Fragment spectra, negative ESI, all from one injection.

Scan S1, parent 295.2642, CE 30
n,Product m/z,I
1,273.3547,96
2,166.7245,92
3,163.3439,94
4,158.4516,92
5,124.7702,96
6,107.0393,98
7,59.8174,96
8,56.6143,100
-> Ion formula probably C19H35O2-. This scan alone may not settle the call. Some main peaks are unassigned, so the spectrum may be mixed. RT = 354 s

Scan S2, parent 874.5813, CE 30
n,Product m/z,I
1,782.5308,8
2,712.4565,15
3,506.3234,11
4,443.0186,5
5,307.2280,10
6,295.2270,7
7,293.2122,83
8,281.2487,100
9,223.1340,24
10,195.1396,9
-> Probably PC 36:3;O2, C44H82NO10P, as [M+CH3COO]-. RT = 354 s.
Peaks:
712.4565 C38H67NO9P-
506.3234 C29H46O7-•
307.2280 C19H31O3-
295.2270 C18H31O3-
293.2122 C18H29O3-
281.2487 C18H33O2-
223.1340 C13H19O3-
195.1396 C12H19O2-

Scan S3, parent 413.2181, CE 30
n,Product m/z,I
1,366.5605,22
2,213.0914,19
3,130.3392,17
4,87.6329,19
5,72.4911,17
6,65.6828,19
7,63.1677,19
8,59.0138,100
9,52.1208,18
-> Ion formula probably C21H33O8-. This scan alone may not settle the call. Some main peaks are unassigned, so the spectrum may be mixed. The spectrum may be mixed. RT = 354 s

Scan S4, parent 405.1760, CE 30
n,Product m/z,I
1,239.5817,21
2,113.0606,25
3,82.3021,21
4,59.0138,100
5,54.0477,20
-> Ion formula probably C18H29O10-. The spectrum may be mixed. RT = 354 s.
Peaks:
113.0606 C6H9O2-
59.0138 C2H3O2-

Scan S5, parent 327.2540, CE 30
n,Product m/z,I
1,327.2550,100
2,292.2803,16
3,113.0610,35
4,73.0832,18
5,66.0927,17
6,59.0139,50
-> Ion formula probably C19H35O4-. The spectrum may be mixed. RT = 355 s.
Peaks:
327.2550 C19H35O4- (precursor)
113.0610 C6H9O2-
59.0139 C2H3O2-

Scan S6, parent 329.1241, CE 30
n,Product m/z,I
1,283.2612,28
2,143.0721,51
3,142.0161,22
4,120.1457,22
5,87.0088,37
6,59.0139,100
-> Ion formula probably C15H21O8-. This scan alone may not settle the call. The spectrum may be mixed. RT = 354 s.
Peaks:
143.0721 C7H11O3-
87.0088 C3H3O3-
59.0139 C2H3O2-

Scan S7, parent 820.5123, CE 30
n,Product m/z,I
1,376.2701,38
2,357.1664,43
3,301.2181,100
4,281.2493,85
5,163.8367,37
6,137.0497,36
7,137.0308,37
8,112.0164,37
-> A weak lead: PE 38:7, C43H72NO8P, [M+CH3COO]-. RT = 356 s.
Peaks:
376.2701 C19H38NO6-
301.2181 C20H29O2-
281.2493 C18H33O2-
112.0164 CH7NO3P-

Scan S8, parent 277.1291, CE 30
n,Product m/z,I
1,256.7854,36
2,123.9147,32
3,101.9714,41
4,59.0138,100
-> Ion formula probably C12H21O7-. This scan alone may not settle the call. The spectrum may be mixed. RT = 355 s

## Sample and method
Species: Caenorhabditis elegans
Instrument: Thermo Orbitrap ID-X Tribrid
Run details: method: negative mode lipidomics, C18; material: whole worms (day 1 adults); time: day 1 adult; medium: NGM plates with OP50, 51 mM NaCl; genotype: wild type; sample source: C.Elegans tissue
Title: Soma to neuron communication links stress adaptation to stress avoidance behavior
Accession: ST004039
